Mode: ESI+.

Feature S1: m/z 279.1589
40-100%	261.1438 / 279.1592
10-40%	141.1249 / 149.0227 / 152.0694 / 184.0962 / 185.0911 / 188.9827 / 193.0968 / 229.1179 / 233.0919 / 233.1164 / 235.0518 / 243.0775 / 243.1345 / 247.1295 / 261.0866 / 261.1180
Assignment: Best ion formula, uncertain: C16H23O4+. RT = 0.8 min

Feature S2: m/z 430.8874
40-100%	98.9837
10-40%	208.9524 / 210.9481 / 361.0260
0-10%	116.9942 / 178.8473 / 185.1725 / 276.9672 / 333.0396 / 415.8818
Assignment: Reads as inorganic or metal-containing ion. RT = 0.4 min

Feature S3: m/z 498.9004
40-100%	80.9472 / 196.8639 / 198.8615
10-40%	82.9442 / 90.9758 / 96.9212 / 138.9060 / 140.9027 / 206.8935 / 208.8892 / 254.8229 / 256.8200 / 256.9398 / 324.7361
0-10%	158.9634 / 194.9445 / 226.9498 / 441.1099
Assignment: Reads as inorganic or metal-containing ion. RT = 0.6 min

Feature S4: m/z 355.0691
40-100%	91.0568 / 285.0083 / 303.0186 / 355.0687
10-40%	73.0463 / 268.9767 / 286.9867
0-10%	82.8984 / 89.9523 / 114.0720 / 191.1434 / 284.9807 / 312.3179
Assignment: Reads as siloxane background ion. A better scan would help confirm this. RT = 0.1 min

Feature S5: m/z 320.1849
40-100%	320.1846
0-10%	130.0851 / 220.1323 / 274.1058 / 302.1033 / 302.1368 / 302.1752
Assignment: Best ion formula, uncertain: C18H26NO4+. A better scan would help confirm this. RT = 0.7 min

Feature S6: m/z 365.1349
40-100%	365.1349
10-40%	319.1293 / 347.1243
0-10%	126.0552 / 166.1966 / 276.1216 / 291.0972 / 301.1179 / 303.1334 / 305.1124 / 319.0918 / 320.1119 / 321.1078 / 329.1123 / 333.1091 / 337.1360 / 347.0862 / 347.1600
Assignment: Reads as metal adduct ion. RT = 1.4 min

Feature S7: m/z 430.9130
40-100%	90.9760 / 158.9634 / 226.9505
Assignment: Probably not a sample metabolite as such: salt cluster ion, C6H6O12Na7+. RT = 0.6 min

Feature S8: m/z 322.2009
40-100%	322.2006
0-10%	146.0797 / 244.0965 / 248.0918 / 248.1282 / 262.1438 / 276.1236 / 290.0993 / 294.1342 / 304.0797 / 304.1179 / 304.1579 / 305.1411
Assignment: Best ion formula, uncertain: C18H28NO4+. A better scan would help confirm this. RT = 0.7 min

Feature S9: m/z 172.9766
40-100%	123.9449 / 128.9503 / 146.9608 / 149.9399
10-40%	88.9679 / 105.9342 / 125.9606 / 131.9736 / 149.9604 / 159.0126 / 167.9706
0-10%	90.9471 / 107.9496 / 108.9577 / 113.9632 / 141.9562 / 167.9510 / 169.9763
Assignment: Reads as inorganic or metal-containing ion. RT = 0.8 min

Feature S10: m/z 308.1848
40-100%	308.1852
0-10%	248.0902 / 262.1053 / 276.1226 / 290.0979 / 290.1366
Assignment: Best ion formula, uncertain: C17H26NO4+. A better scan would help confirm this. RT = 0.7 min

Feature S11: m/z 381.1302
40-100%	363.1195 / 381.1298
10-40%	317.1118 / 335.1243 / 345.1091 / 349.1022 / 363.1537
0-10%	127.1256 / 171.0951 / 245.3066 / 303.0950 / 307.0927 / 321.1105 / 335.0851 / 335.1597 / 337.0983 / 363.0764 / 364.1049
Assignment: Best ion formula, uncertain: C20H22NaO6+. RT = 1.1 min

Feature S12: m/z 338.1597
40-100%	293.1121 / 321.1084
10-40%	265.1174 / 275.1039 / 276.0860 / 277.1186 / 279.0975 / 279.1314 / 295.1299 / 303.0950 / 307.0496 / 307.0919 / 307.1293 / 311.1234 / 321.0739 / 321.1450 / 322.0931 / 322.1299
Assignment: Reads as metal adduct ion. RT = 1.1 min

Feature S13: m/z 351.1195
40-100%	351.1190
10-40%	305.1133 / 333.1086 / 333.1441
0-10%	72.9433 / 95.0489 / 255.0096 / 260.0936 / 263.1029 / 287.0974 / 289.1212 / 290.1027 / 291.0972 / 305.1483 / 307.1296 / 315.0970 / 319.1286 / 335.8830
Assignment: Mass differences fit H2O to 333.1086, CO2 to 307.1296, CH2O2 to 305.1133, C2H4O2 to 291.0972. Low-mass fragments fit 95.0489 C6H7O+. RT = 1.3 min

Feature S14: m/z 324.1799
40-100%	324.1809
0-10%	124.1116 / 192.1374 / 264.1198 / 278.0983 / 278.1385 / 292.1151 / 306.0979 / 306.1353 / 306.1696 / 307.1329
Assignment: Best ion formula, uncertain: C17H26NO5+. A better scan would help confirm this. RT = 0.6 min

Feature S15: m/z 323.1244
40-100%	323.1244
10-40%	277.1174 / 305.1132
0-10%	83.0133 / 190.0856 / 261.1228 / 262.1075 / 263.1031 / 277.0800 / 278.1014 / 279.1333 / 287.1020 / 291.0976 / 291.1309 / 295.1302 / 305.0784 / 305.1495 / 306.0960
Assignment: Mass differences fit H2O to 305.1132, CH4O to 291.0976, CH3NO to 278.1014, CH2O2 to 277.1174. RT = 1.2 min

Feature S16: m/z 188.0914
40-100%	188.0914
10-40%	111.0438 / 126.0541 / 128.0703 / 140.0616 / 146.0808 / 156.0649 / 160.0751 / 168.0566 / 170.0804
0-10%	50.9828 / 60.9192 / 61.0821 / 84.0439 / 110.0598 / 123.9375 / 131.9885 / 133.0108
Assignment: Ion C8H14NO4+, likely [M+H]+ of C8H13NO4; structure open. A better scan would help confirm this. RT = 1.4 min.
Fragment ions: 188.0914 C8H14NO4+ (precursor) | 170.0804 C8H12NO3+ loss of H2O | 156.0649 C7H10NO3+ loss of CH4O | 146.0808 C6H12NO3+ loss of C2H2O | 128.0703 C6H10NO2+ loss of C2H4O2 | 126.0541 C6H8NO2+ loss of C2H6O2 | 111.0438 C6H7O2+ loss of C2H7NO2 | 110.0598 C6H8NO+ loss of C2H6O3 | 84.0439 C4H6NO+ loss of C4H8O3
Ranked candidates for C8H13NO4 [M+H]+: methyl (2S,4R)-1-acetyl-4-hydroxypyrrolidine-2-carboxylate, COC(=O)C1CC(O)CN1C(C)=O 8% | methyl (Z)-2-acetamido-4-methoxybut-2-enoate, COCC=C(NC(C)=O)C(=O)OC 6% | other 86%

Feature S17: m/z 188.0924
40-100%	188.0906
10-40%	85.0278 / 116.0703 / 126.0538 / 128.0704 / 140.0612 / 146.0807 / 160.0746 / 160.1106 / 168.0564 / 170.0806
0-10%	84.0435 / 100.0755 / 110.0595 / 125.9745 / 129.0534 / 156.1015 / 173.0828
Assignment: Ion formula C8H14NO4+; adduct and structure open. RT = 1.0 min.
Fragment ions: 188.0906 C8H14NO4+ (precursor) | 170.0806 C8H12NO3+ loss of H2O | 146.0807 C6H12NO3+ loss of C2H2O | 129.0534 C6H9O3+ loss of C2H5NO | 128.0704 C6H10NO2+ loss of C2H4O2 | 126.0538 C6H8NO2+ loss of C2H6O2 | 116.0703 C5H10NO2+ loss of C3H4O2 | 110.0595 C6H8NO+ loss of C2H6O3 | 100.0755 C5H10NO+ loss of C3H4O3 | 85.0278 C4H5O2+ loss of C4H9NO2 | 84.0435 C4H6NO+ loss of C4H8O3

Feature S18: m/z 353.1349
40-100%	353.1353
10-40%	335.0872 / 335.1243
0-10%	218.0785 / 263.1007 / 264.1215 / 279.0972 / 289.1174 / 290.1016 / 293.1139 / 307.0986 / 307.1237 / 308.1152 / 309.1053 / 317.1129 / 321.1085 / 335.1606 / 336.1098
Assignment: Mass differences fit H2O to 335.1243, CH4O to 321.1085, 2 H2O to 317.1129, C2H4O2 to 293.1139. RT = 1.0 min

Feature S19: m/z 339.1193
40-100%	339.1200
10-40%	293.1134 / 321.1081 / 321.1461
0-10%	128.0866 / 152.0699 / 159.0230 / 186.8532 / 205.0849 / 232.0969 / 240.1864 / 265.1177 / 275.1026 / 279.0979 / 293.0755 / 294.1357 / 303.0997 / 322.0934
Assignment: Best ion formula, uncertain: C16H15N6O3+. RT = 1.2 min.
Fragment ions: 339.1200 C16H15N6O3+ (precursor) | 322.0934 C16H12N5O3+ loss of NH3 | 321.1081 C16H13N6O2+ loss of H2O | 293.1134 C15H13N6O+ loss of CH2O2 | 279.0979 C14H11N6O+ loss of C2H4O2 | 275.1026 C15H11N6+ loss of CH2O2 + H2O | 265.1177 C14H13N6+ loss of C2H2O3 | 205.0849 C12H13O3+ loss of C4H2N6 | 152.0699 C8H10NO2+ loss of C8H5N5O
Ranked candidates for C16H14N6O3 [M+H]+: NC(=NO)c1ccc(-c2ccc(-c3ccc(C(N)=NO)cn3)o2)nc1 13% | CCc1cc(NC=O)cc2c1-n1cnc(C(=O)O)c1Cn1ncnc1-2 3% | other 84%

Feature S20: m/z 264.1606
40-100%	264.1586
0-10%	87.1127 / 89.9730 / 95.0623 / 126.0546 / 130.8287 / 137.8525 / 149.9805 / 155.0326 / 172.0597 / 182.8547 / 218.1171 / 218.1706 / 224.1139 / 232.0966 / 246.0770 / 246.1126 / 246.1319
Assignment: Mass differences fit C2H6O to 218.1171. Low-mass fragments fit 126.0546 C6H8NO2+. RT = 1.3 min

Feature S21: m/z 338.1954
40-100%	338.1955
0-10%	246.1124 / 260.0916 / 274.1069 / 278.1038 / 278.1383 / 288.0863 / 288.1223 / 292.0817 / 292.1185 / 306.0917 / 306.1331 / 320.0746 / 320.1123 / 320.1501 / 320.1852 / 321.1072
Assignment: Best ion formula, uncertain: C18H28NO5+. This ion alone may not settle the call. RT = 0.7 min

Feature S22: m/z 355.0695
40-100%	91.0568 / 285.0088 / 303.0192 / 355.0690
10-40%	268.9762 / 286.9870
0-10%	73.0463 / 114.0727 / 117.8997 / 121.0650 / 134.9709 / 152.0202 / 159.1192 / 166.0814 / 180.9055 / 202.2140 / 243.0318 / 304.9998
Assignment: Reads as siloxane background ion. A better scan would help confirm this. RT = 0.5 min

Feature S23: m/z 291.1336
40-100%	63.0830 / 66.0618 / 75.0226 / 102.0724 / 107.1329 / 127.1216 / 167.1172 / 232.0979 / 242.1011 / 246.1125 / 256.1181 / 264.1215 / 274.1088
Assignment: Best ion formula, uncertain: C15H19N2O4+. A better scan would help confirm this. RT = 1.3 min

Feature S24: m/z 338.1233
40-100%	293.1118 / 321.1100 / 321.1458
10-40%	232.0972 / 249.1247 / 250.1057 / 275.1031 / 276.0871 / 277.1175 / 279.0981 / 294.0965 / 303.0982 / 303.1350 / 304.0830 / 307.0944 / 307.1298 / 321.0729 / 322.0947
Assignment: Reads as metal adduct ion. RT = 1.0 min

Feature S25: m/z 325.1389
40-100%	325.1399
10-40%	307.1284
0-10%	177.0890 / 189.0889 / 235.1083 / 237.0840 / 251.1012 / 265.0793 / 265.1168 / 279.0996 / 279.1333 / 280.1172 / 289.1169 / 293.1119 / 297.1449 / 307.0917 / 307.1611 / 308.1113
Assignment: Best ion formula, uncertain: C15H21N2O6+. RT = 1.1 min.
Fragment ions: 325.1399 C15H21N2O6+ (precursor) | 308.1113 C15H18NO6+ loss of NH3 | 307.1284 C15H19N2O5+ loss of H2O | 293.1119 C14H17N2O5+ loss of CH4O | 289.1169 C15H17N2O4+ loss of 2 H2O | 280.1172 C14H18NO5+ loss of CH3NO | 279.1333 C14H19N2O4+ loss of CH2O2 | 265.1168 C13H17N2O4+ loss of C2H4O2 | 251.1012 C12H15N2O4+ loss of C3H6O2

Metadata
Source given for the study: environmental samples
Acquired on: Q Exactive
This injection: material: deep seawater dissolved organic matter; setting: Eastern Tropical North Pacific, deep water (>500 m)
Study: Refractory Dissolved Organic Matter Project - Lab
Tags: dissolved organic matter
